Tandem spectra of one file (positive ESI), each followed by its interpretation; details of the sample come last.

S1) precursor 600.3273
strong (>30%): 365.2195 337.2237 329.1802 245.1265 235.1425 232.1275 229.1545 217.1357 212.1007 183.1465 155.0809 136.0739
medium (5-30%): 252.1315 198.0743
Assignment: Not annotated. Elutes at 305 s.

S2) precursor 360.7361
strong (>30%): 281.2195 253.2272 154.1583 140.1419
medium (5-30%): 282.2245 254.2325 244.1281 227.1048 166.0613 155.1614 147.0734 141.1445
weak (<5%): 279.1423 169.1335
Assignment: Fragments with one fitting formula: 154.1583 C10H20N+, 140.1419 C9H18N+. Elutes at 306 s.

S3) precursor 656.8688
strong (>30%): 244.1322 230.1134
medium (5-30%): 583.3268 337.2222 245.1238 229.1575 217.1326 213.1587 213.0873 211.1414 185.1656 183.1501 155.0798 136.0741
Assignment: No confident match or formula. Elutes at 307 s.

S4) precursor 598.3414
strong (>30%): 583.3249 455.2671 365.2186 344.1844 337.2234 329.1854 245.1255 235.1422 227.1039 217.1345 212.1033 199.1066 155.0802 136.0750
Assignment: No annotation. Elutes at 309 s.

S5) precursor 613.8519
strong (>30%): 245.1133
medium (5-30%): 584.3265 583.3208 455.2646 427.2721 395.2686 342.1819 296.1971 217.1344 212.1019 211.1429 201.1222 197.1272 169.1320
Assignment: Unknown. Elutes at 310 s.

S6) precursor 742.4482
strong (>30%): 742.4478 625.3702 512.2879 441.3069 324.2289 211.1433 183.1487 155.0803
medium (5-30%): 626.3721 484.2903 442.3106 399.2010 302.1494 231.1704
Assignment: Tentatively CCC(C)C(NC(=O)C(NC(=O)C1CCCN1C(=O)C(Cc1ccccc1)NC(=O)C1CCCN1C(=O)CN)C(C)CC)C(=O)NC(C(=O)O)C(C)C or a related isomer (C38H59N7O8, [M+H]+). Confidence 0.52. Elutes at 311 s.
Structure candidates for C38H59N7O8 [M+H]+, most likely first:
- 42% CCC(C)C(NC(=O)C(NC(=O)C1CCCN1C(=O)C(Cc1ccccc1)NC(=O)C1CCCN1C(=O)CN)C(C)CC)C(=O)NC(C(=O)O)C(C)C
- 12% CCC(C)C(NC(=O)C1CCCN1C(=O)C(Cc1ccccc1)NC(=O)C1CCCN1C(=O)CN)C(=O)NC(CC(C)C)C(=O)NC(C(=O)O)C(C)C
- 46% other

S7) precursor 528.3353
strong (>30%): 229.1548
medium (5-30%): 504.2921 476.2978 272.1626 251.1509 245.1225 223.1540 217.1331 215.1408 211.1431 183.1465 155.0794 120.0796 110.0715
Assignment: No annotation. Elutes at 312 s.

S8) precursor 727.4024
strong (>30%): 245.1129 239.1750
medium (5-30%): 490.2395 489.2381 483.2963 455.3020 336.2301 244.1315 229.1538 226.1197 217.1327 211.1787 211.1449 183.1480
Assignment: Main product ions: 239.1750 C13H23N2O2+, 229.1538 C11H21N2O3+, 211.1787 C12H23N2O+. Tentative composition C37H55N6O9+. Confidence 0.64. Elutes at 314 s.

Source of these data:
Source: Staphylococcus aureus
MS platform: impact
Time: 5.25 h
Strain: D592
Medium: CA-MHB
Method: positive polarity, MS2
Title: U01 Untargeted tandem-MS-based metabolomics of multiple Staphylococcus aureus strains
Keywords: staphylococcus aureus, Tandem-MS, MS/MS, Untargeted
